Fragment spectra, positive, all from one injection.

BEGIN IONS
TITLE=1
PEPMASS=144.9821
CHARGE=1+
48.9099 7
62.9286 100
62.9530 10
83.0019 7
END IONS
Ion formula probably C2H7ClO3P+. Much of the strong signal is not assigned to this ion. RT = 0.1 min

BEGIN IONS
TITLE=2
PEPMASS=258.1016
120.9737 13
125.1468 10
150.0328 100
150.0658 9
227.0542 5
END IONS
No confident formula. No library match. RT = 0.1 min

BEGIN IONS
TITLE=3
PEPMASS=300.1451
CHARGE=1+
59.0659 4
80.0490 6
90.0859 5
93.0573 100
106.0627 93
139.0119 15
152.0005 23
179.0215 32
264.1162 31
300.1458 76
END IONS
Low-mass fragments fit 80.0490 C5H6N+. Ranked ion formulas (unconfirmed): C14H22NO6+ 0.20. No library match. RT = 0.4 min

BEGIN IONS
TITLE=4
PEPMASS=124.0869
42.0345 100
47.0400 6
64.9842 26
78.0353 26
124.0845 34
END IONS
C6H10N3+; most likely C6H9N3 as [M+H]+. No structure assigned. Estimated probability 0.72. RT = 0.5 min.
Annotated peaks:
  m/z 42.0345 C2H4N+ (C4H6N2 lost)

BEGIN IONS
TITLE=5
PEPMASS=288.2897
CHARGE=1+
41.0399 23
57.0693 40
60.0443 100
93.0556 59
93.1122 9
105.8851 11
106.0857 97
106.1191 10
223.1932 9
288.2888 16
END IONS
The ion is C17H38NO2+. Estimated probability 0.98. RT = 0.7 min.
Annotated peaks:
  m/z 57.0693 C4H9+
  m/z 60.0443 C2H6NO+
  m/z 106.0857 C4H12NO2+ (C13H26 lost)
  m/z 288.2888 C17H38NO2+ precursor
Ranked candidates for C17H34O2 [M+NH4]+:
  FA 17:0, CCCCCCCCCCCCCCCCC(=O)O: 0.29
  Methyl hexadecanoate, CCCCCCCCCCCCCCCC(=O)OC: 0.23
  other: 0.48

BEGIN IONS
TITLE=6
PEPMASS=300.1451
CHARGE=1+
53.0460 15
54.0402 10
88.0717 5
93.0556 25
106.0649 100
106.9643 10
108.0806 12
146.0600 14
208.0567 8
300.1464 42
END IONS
Low-mass fragments fit 108.0806 C7H10N+, 106.0649 C7H8N+. Ranked ion formulas (unconfirmed): C14H22NO6+ 0.14. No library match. RT = 0.8 min

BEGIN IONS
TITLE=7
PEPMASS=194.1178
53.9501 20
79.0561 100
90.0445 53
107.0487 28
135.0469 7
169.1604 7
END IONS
The ion is C11H16NO2+. Much of the strong signal is not assigned to this ion. RT = 0.8 min

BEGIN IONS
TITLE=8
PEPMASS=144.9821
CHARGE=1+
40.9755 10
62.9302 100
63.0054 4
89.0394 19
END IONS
Ion formula probably C2H7ClO3P+. Much of the strong signal is not assigned to this ion. RT = 1.0 min

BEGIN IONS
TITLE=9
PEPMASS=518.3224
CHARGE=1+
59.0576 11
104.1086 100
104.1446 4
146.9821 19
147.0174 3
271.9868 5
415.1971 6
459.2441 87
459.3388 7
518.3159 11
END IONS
The ion is C24H50NNaO7P+. Another ion of the same compound would help confirm this. RT = 1.5 min

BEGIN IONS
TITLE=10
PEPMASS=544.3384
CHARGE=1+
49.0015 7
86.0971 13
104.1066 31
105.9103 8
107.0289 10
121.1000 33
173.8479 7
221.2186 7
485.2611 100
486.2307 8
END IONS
Tentatively the lipid LPC 18:1 (C26H52NO7P, [M+Na]+). Estimated probability 0.65. RT = 1.6 min.
Annotated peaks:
  m/z 86.0971 C5H12N+
  m/z 104.1066 C5H14NO+
  m/z 485.2611 C23H43NaO7P+ (C3H9N lost)

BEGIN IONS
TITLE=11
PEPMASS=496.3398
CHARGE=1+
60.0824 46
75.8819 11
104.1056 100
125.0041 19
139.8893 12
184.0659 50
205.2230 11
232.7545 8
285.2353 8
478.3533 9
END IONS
The ion is C24H51NO7P+. RT = 1.7 min

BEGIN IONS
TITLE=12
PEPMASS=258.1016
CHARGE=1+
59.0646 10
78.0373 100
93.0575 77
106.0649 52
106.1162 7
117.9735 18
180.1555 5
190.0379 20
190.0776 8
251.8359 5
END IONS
Mass differences fit C5H8 to 190.0379, C6H12O6 to 78.0373. Low-mass fragments fit 106.0649 C7H8N+. No confident formula. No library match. RT = 1.7 min

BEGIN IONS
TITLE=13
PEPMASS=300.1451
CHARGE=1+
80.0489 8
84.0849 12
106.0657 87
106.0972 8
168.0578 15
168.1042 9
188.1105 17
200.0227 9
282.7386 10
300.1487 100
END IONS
Low-mass fragments fit 106.0972 C3H12N3O+, 106.0657 C7H8N+, 80.0489 C5H6N+. No confident formula. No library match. RT = 1.9 min

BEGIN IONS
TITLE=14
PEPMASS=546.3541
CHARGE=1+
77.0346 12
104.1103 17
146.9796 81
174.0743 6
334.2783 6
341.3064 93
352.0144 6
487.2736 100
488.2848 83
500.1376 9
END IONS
Ion formula probably C26H54NNaO7P+. A better scan would help confirm this. RT = 2.0 min

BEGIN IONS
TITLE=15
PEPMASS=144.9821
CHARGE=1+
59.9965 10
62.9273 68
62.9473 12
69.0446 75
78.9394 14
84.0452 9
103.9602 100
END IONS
Reads as inorganic or metal-containing ion. Estimated probability 0.65. RT = 2.1 min

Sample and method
Sample origin: Mus musculus
Preparation in this study: Plasma lipidomics by CSH column LC-QTOF (Agilent 6530B), positive mode, MS/MS of pooled samples.
This injection: health: non-diabetic; method: CSH lipidomics, positive mode, MS/MS, Agilent 6530B QTOF; strain: NOD; material: plasma
Project: Metabolomics Workbench ST000075 - GNPS - Combined Metabolomics and Lipidomics of Type 1 Diabetes (QTOF)
MassIVE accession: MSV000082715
